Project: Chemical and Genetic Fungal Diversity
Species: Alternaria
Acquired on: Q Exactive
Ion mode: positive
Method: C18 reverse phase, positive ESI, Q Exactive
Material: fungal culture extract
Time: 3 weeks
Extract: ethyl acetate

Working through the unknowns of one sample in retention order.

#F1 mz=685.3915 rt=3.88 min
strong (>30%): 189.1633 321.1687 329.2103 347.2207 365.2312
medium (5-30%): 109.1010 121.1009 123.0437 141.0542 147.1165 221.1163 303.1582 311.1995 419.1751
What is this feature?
Low-mass fragments fit 147.1165 C11H15+, 141.0542 C7H9O3+, 123.0437 C7H7O2+, 109.1010 C8H13+. Tentative formulas, best first: C39H57O10+ 0.38. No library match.

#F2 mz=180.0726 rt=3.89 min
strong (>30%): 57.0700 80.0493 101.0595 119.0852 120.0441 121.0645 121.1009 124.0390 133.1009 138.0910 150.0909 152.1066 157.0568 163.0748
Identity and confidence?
Low-mass fragments fit 119.0852 C9H11+, 101.0595 C5H9O2+, 80.0493 C5H6N+, 57.0700 C4H9+. No formula scored well. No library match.

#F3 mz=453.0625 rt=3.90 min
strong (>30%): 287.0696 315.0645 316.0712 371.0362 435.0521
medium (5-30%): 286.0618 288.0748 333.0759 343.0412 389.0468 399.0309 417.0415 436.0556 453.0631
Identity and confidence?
C23H17O8S+; most likely C23H16O8S as [M+H]+. No structure assigned.
Peak formulas, by exact mass: 453.0631: C23H17O8S+ (precursor); 435.0521: C23H15O7S+; 417.0415: C23H13O6S+; 389.0468: C22H13O5S+; 343.0412: C21H11O3S+; 333.0759: C20H13O5+; 316.0712: C20H12O4+•; 315.0645: C20H11O4+; 287.0696: C19H11O3+; 286.0618: C19H10O3+•

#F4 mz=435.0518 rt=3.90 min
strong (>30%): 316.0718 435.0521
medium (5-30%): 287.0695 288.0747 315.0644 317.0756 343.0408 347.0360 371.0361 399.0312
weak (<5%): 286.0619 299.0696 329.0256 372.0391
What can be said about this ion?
Ion formula probably C23H15O7S+. This ion alone may not settle the call.
Peak formulas, by exact mass: 435.0521: C23H15O7S+ (precursor); 347.0360: C20H11O4S+; 343.0408: C21H11O3S+; 316.0718: C20H12O4+•; 315.0644: C20H11O4+; 287.0695: C19H11O3+

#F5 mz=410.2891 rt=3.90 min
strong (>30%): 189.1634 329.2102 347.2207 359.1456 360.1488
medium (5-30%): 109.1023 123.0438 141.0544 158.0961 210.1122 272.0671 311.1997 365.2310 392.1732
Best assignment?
C23H40NO5+; most likely C23H36O5 as [M+NH4]+. No structure assigned. Class: Prenol lipids.
Peak formulas, by exact mass: 365.2310: C21H33O5+; 347.2207: C21H31O4+; 329.2102: C21H29O3+; 311.1997: C21H27O2+; 210.1122: C11H16NO3+; 189.1634: C14H21+; 158.0961: C11H12N+; 141.0544: C7H9O3+; 123.0438: C7H7O2+

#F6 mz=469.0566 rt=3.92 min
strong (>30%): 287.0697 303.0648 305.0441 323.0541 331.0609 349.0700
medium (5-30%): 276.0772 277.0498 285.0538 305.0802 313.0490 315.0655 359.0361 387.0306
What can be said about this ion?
Tentative formulas, best first: C15H21N2O11S2+ 0.26. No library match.

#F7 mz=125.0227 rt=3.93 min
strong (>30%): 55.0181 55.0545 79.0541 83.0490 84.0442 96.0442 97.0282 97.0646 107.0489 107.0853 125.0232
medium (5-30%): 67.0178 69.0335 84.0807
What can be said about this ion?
Precursor loses CO to 97.0282. Low-mass fragments fit 97.0282 C5H5O2+, 69.0335 C4H5O+, 67.0178 C4H3O+, 55.0181 C3H3O+. No formula scored well. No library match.

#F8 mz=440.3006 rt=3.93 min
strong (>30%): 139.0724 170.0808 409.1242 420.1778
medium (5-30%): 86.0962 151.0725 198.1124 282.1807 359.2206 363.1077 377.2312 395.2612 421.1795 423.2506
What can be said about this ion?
Ion formula probably C24H42NO6+. A better scan would help confirm this. Some main peaks are unassigned, so the spectrum may be mixed.

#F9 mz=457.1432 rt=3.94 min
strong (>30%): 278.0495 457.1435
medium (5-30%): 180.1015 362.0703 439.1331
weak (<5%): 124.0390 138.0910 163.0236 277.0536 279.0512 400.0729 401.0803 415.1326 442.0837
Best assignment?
Precursor loses H2O to 439.1331. Tentative formulas, best first: C19H25N2O11+ 0.53. If right, neutral C19H24N2O11, [M+H]+. If C19H25N2O11+: fragment formulas: 439.1331 C19H23N2O10+, 415.1326 C17H23N2O10+, 401.0803 C15H17N2O11+, 362.0703 C13H16NO11+, 278.0495 C9H12NO9+, 180.1015 C10H14NO2+, 163.0236 C5H7O6+, 138.0910 C8H12NO+, 124.0390 C6H6NO2+. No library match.

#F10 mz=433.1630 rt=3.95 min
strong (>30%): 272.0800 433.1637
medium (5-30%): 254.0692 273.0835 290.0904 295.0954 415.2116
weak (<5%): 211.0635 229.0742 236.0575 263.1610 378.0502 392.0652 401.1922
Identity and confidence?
Tentative formulas, best first: C18H29N2O8S+ 0.16. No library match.

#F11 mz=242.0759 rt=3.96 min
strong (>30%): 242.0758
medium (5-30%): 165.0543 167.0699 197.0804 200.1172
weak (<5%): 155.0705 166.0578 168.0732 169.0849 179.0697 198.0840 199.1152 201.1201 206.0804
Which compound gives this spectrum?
No formula scored well. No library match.

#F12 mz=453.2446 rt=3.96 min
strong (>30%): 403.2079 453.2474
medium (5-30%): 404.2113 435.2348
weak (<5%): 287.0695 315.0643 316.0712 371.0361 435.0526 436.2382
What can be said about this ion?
Ion formula probably C22H38NaO8+.
Peak formulas, by exact mass: 453.2474: C22H38NaO8+ (precursor); 435.2348: C22H36NaO7+

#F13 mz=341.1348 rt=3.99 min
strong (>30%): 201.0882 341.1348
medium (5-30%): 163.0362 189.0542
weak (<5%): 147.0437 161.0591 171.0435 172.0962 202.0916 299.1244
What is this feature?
C18H22NaO5+; most likely C18H22O5 as [M+Na]+. No structure assigned. This ion alone may not settle the call.
Peak formulas, by exact mass: 341.1348: C18H22NaO5+ (precursor); 201.0882: C11H14NaO2+; 189.0542: C11H9O3+; 163.0362: C7H8NaO3+

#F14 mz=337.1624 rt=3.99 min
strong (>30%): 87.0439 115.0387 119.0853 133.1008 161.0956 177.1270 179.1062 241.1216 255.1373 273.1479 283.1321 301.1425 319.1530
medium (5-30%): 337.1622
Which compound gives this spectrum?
C18H25O6+; most likely C18H24O6 as [M+H]+. No structure assigned.
Chance of each structure for C18H24O6 [M+H]+: Dihydrotetrodecamycin, CC1OC(=O)C2=C1OC1C(O)C3(O)CCCCC3C(C)(C2=O)C1C: 0.05; CC(CCC(=O)O)C1=CCC2(C)OC3=C(CC12)C(=O)C(O)CC3O (in silico): 0.03; something else: 0.92
Peak formulas, by exact mass: 337.1622: C18H25O6+ (precursor); 319.1530: C18H23O5+; 301.1425: C18H21O4+; 283.1321: C18H19O3+; 273.1479: C17H21O3+; 255.1373: C17H19O2+; 241.1216: C16H17O2+; 179.1062: C11H15O2+; 177.1270: C12H17O+; 161.0956: C11H13O+; 133.1008: C10H13+; 119.0853: C9H11+; 115.0387: C5H7O3+; 87.0439: C4H7O2+

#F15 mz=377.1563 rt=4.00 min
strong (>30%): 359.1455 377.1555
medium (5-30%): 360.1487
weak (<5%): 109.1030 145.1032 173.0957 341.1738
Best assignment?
C18H26NaO7+; most likely C18H26O7 as [M+Na]+. No structure assigned. A better scan would help confirm this.
Peak formulas, by exact mass: 377.1555: C18H26NaO7+ (precursor); 359.1455: C18H24NaO6+
